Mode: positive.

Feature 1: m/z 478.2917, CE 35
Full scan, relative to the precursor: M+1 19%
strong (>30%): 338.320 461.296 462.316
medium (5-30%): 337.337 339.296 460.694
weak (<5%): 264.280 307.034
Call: Best ion formula, uncertain: C23H45NO7P+. A better scan would help confirm this. Some main peaks are unassigned, so the spectrum may be mixed. tR 4781 s.

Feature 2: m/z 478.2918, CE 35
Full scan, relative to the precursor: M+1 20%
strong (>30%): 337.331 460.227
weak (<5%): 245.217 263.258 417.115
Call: Best ion formula, uncertain: C23H45NO7P+. A better scan would help confirm this. Some main peaks are unassigned, so the spectrum may be mixed. tR 4782 s.

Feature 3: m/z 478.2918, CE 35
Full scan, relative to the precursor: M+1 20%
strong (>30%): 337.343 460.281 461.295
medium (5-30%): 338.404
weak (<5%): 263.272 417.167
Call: Best ion formula, uncertain: C23H45NO7P+. A better scan would help confirm this. tR 4782 s.

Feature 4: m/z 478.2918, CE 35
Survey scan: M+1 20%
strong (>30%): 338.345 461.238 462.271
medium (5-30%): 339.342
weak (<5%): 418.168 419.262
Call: Best ion formula, uncertain: C23H45NO7P+. A better scan would help confirm this. Some main peaks are unassigned, so the spectrum may be mixed. tR 4783 s.

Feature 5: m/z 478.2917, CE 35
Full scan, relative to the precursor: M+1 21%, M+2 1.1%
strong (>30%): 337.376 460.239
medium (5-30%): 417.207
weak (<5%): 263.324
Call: Best ion formula, uncertain: C23H45NO7P+. A better scan would help confirm this. Some main peaks are unassigned, so the spectrum may be mixed. tR 4783 s.

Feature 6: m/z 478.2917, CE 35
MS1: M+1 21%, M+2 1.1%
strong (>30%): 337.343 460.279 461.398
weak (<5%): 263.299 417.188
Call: Best ion formula, uncertain: C23H45NO7P+. A better scan would help confirm this. Some main peaks are unassigned, so the spectrum may be mixed. tR 4784 s.

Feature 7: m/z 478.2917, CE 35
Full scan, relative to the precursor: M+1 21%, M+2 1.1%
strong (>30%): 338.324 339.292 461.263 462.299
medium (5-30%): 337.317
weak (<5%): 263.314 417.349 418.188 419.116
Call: Best ion formula, uncertain: C23H45NO7P+. A better scan would help confirm this. tR 4784 s.

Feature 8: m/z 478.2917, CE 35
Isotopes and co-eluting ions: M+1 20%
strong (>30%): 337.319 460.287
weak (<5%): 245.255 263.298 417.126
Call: Best ion formula, uncertain: C23H45NO7P+. A better scan would help confirm this. tR 4785 s.

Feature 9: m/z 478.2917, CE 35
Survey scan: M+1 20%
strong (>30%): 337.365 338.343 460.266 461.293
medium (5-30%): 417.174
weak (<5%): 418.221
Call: Best ion formula, uncertain: C23H45NO7P+. A better scan would help confirm this. Some main peaks are unassigned, so the spectrum may be mixed. tR 4785 s.

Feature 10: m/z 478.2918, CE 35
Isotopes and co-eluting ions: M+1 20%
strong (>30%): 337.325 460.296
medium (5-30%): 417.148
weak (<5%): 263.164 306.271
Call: Best ion formula, uncertain: C23H45NO7P+. A better scan would help confirm this. Some main peaks are unassigned, so the spectrum may be mixed. tR 4787 s.

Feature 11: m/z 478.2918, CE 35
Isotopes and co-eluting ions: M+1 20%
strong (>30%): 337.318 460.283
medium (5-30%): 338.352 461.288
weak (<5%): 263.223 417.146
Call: Best ion formula, uncertain: C23H45NO7P+. A better scan would help confirm this. tR 4787 s.

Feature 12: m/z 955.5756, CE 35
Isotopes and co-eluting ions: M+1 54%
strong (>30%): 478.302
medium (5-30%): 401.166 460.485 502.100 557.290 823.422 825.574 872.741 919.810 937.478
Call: Tentatively the lipid LPE 18:2 (C23H44NO7P, [2M+H]+). This ion alone may not settle the call. (p = 0.51). tR 4788 s.

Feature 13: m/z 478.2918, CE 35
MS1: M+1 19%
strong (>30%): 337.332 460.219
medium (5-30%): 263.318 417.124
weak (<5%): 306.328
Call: Best ion formula, uncertain: C23H45NO7P+. A better scan would help confirm this. Some main peaks are unassigned, so the spectrum may be mixed. tR 4789 s.

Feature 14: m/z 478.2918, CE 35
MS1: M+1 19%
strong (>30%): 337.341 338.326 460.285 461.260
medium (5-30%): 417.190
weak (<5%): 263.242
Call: Best ion formula, uncertain: C23H45NO7P+. A better scan would help confirm this. tR 4789 s.

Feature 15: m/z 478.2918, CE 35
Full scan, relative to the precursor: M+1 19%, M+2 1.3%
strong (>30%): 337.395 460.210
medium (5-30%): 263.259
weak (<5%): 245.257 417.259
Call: Best ion formula, uncertain: C23H45NO7P+. A better scan would help confirm this. Some main peaks are unassigned, so the spectrum may be mixed. tR 4790 s.

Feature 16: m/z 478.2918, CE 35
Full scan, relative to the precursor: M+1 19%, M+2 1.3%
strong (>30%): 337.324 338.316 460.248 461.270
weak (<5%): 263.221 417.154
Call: Best ion formula, uncertain: C23H45NO7P+. A better scan would help confirm this. Some main peaks are unassigned, so the spectrum may be mixed. tR 4790 s.

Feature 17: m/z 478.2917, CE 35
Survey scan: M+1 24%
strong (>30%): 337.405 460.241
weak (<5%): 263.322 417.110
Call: Best ion formula, uncertain: C23H45NO7P+. A better scan would help confirm this. Some main peaks are unassigned, so the spectrum may be mixed. tR 4793 s.

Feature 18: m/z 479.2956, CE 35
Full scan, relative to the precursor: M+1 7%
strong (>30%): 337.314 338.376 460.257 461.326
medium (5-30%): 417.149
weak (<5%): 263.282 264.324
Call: Best ion formula, uncertain: C23H45NO7P+. What was isolated is the M+1 isotope of that ion. tR 4794 s.

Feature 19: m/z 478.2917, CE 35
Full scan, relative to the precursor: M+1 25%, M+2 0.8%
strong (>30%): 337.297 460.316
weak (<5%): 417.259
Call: Best ion formula, uncertain: C23H45NO7P+. A better scan would help confirm this. Some main peaks are unassigned, so the spectrum may be mixed. tR 4795 s.

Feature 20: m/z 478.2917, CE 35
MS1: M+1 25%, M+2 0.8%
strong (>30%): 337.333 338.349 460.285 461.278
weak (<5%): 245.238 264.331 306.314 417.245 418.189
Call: Best ion formula, uncertain: C23H45NO7P+. A better scan would help confirm this. tR 4796 s.

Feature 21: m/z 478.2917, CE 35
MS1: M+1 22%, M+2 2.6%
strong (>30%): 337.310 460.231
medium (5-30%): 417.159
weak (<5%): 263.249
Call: Best ion formula, uncertain: C23H45NO7P+. A better scan would help confirm this. Some main peaks are unassigned, so the spectrum may be mixed. tR 4797 s.

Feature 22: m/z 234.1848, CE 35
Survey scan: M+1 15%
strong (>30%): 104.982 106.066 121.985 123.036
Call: Best ion formula, uncertain: C15H24NO+. A better scan would help confirm this. Some main peaks are unassigned, so the spectrum may be mixed. tR 4797 s.

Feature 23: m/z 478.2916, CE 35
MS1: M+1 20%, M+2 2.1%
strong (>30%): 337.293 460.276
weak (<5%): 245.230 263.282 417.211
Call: Best ion formula, uncertain: C23H45NO7P+. A better scan would help confirm this. tR 4798 s.

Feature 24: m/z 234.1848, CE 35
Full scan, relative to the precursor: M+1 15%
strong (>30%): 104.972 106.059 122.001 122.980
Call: Best ion formula, uncertain: C15H24NO+. Some main peaks are unassigned, so the spectrum may be mixed. tR 4799 s.

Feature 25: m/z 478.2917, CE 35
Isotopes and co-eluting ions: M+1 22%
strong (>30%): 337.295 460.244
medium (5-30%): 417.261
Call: Best ion formula, uncertain: C23H45NO7P+. A better scan would help confirm this. Some main peaks are unassigned, so the spectrum may be mixed. tR 4800 s.

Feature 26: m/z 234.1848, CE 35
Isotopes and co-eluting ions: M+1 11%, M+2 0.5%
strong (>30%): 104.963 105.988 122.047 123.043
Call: Best ion formula, uncertain: C15H24NO+. Some main peaks are unassigned, so the spectrum may be mixed. tR 4800 s.

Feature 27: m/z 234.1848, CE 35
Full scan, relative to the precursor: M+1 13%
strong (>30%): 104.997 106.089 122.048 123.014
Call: Best ion formula, uncertain: C15H24NO+. Some main peaks are unassigned, so the spectrum may be mixed. tR 4801 s.

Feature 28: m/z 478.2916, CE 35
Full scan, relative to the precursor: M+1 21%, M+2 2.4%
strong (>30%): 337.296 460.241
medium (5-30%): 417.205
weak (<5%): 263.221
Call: Best ion formula, uncertain: C23H45NO7P+. A better scan would help confirm this. Some main peaks are unassigned, so the spectrum may be mixed. tR 4802 s.

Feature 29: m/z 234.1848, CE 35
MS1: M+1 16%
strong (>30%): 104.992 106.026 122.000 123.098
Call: Best ion formula, uncertain: C15H24NO+. A better scan would help confirm this. Some main peaks are unassigned, so the spectrum may be mixed. tR 4803 s.

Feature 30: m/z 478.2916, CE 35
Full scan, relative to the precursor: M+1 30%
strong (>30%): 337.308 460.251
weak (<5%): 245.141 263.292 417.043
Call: Best ion formula, uncertain: C23H45NO7P+. A better scan would help confirm this. Some main peaks are unassigned, so the spectrum may be mixed. tR 4803 s.

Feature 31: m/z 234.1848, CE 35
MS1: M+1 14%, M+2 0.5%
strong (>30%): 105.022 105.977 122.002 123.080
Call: Best ion formula, uncertain: C15H24NO+. tR 4804 s.

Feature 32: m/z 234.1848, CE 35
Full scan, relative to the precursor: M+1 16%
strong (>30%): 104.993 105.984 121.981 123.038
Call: Best ion formula, uncertain: C15H24NO+. A better scan would help confirm this. Some main peaks are unassigned, so the spectrum may be mixed. tR 4806 s.

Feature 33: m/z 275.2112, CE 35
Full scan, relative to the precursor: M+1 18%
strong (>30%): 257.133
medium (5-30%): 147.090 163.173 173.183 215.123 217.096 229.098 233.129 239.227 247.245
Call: Best ion formula, uncertain: C17H27N2O+. This ion alone may not settle the call. Some main peaks are unassigned, so the spectrum may be mixed. tR 4806 s.

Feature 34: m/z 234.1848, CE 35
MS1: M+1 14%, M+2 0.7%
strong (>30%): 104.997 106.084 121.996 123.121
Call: Best ion formula, uncertain: C15H24NO+. A better scan would help confirm this. Some main peaks are unassigned, so the spectrum may be mixed. tR 4807 s.

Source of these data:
Listed for the study as a whole: Petroselinum crispum, blank sample
Mass spectrometer: LTQ-FT (Thermo Fisher Scientific)
This injection: cultivar: Paramount; organism: Petroselinum crispum; treatment: cultivation shelf grown; tissue: shoot
Dataset: LC-MS analysis of parsley
